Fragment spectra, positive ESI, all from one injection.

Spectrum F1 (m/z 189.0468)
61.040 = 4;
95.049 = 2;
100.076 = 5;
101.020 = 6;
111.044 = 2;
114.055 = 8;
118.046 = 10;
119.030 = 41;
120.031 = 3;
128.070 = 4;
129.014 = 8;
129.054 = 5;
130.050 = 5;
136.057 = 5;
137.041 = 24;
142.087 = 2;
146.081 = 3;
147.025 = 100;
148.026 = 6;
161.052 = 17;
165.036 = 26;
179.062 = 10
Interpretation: Precursor loses CO to 161.052. Fragments with one fitting formula: 130.050 C5H8NO3+, 129.054 C6H9O3+, 114.055 C5H8NO2+. tR 12 s.

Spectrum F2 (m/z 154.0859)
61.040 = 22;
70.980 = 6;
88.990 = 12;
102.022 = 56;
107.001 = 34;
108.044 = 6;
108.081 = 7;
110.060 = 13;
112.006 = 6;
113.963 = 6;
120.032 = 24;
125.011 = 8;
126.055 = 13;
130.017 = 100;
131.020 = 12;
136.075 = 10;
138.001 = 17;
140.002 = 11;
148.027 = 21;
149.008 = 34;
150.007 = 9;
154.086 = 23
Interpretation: The ion is C8H12NO2+. A better scan would help confirm this. tR 14 s.

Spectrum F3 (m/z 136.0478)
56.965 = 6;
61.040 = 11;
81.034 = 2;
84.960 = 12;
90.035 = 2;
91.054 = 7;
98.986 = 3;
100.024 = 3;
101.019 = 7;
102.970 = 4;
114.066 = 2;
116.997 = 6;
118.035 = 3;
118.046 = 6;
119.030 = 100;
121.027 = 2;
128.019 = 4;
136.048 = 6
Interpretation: Tentative composition C4H7N3NaO+. May be an in-source fragment. Much of the strong signal is not assigned to this ion. tR 13 s.

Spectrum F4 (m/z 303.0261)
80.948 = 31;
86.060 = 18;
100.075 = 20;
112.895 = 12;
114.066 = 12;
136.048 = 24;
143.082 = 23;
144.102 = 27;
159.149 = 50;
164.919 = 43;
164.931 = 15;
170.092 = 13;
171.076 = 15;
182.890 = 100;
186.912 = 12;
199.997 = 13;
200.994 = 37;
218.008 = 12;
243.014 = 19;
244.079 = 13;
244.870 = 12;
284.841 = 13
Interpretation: Fragments with one fitting formula: 100.075 C5H10NO+, 86.060 C4H8NO+. tR 15 s.

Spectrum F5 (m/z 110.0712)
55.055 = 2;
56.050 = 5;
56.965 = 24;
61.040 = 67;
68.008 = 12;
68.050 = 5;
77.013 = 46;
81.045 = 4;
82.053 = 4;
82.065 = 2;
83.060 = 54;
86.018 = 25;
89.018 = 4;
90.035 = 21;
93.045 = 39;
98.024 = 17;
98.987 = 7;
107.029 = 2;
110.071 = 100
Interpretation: C5H8N3+; most likely C5H7N3 as [M+H]+. No structure assigned. tR 15 s.

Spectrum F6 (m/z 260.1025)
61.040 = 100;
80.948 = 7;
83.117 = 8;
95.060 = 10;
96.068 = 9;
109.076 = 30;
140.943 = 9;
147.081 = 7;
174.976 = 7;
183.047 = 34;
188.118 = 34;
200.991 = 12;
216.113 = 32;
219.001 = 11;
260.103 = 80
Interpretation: Precursor loses CO2 to 216.113. Fragments with one fitting formula: 109.076 C6H9N2+, 95.060 C5H7N2+. tR 10 s.

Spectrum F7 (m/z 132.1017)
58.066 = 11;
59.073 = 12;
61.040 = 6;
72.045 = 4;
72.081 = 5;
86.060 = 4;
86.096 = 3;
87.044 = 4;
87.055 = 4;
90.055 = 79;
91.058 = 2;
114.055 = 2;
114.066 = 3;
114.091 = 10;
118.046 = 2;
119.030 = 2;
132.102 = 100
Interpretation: C6H14NO2+; most likely C6H13NO2 as [M+H]+. No structure assigned. Estimated probability 0.70. tR 15 s.
Annotated peaks: m/z 58.066 C3H8N+ | m/z 72.045 C3H6NO+ | m/z 72.081 C4H10N+ | m/z 86.060 C4H8NO+ | m/z 86.096 C5H12N+ | m/z 87.044 C4H7O2+ | m/z 90.055 C3H8NO2+ | m/z 114.091 C6H12NO+ | m/z 132.102 C6H14NO2+ precursor

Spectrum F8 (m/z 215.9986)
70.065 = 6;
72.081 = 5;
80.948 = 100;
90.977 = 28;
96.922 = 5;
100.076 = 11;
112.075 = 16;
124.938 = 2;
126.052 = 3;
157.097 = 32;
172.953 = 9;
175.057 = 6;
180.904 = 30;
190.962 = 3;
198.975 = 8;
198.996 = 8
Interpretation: Unassigned. tR 14 s.

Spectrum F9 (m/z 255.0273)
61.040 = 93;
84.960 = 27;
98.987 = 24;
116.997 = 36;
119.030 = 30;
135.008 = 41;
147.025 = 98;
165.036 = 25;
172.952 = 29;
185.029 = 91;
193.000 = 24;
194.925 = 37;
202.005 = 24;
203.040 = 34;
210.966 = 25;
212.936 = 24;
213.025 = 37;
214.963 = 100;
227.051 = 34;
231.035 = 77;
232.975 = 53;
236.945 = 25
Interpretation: Unknown. tR 14 s.

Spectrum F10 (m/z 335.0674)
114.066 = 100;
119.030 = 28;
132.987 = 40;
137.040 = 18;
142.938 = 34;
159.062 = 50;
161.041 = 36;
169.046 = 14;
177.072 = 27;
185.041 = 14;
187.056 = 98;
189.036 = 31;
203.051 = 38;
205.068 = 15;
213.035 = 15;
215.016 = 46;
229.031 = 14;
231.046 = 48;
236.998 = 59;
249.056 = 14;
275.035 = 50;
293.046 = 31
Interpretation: Fragments with one fitting formula: 114.066 C4H8N3O+. tR 21 s.

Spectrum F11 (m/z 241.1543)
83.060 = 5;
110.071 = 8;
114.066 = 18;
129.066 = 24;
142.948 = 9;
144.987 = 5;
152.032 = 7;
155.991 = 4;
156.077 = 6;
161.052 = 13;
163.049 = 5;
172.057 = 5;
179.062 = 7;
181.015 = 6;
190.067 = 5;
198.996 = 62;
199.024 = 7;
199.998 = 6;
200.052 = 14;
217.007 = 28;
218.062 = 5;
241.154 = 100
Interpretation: Tentative composition C12H21N2O3+. This spectrum alone may not be enough to confirm it. tR 18 s.

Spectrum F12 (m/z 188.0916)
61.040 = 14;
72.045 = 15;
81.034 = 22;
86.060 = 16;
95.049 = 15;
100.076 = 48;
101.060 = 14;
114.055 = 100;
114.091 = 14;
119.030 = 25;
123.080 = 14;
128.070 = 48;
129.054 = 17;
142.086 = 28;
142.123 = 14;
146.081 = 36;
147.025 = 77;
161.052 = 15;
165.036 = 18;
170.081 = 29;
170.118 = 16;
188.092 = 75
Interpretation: C8H14NO4+; most likely C8H13NO4 as [M+H]+. No structure assigned. Estimated probability 0.81. tR 7 s.
Annotated peaks: m/z 72.045 C3H6NO+ | m/z 81.034 C5H5O+ | m/z 86.060 C4H8NO+ | m/z 95.049 C6H7O+ | m/z 100.076 C5H10NO+ | m/z 101.060 C5H9O2+ | m/z 114.055 C5H8NO2+ | m/z 114.091 C6H12NO+ | m/z 128.070 C6H10NO2+ | m/z 129.054 C6H9O3+ | m/z 142.086 C7H12NO2+ | m/z 146.081 C6H12NO3+ | m/z 170.081 C8H12NO3+ | m/z 188.092 C8H14NO4+ precursor

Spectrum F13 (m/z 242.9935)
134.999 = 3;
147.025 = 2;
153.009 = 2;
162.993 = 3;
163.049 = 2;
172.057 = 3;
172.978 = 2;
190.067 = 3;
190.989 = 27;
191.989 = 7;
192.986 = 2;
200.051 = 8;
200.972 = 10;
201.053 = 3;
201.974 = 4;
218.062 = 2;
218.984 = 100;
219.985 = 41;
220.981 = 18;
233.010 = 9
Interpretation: Reads as inorganic or metal-containing ion. A better scan would help confirm this. Estimated probability 0.78. tR 13 s.

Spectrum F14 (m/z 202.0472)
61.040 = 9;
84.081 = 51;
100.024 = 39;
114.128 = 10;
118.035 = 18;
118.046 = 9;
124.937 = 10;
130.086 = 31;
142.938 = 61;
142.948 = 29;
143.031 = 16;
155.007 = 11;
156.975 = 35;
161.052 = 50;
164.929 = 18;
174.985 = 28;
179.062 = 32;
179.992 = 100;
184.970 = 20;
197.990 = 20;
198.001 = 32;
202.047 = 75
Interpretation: The ion is C9H9NNaO3+. Another ion of the same compound would help confirm this. Much of the strong signal is not assigned to this ion. tR 14 s.

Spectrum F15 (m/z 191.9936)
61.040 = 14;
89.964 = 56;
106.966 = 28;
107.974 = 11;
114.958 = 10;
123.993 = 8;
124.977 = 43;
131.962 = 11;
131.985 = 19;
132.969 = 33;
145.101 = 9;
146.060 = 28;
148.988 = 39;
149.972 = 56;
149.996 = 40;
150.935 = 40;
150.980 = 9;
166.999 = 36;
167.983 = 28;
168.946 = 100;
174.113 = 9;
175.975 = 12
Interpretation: Reads as inorganic or metal-containing ion. Estimated probability 0.80. tR 11 s.

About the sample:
Species: Homo sapiens
Acquired on: Q Exactive
Method: C18 RP-UHPLC, positive mode, Q Exactive
Material: urine
Clinical group: no diabetes, overweight
Data set: IIN - Seed Urine Data
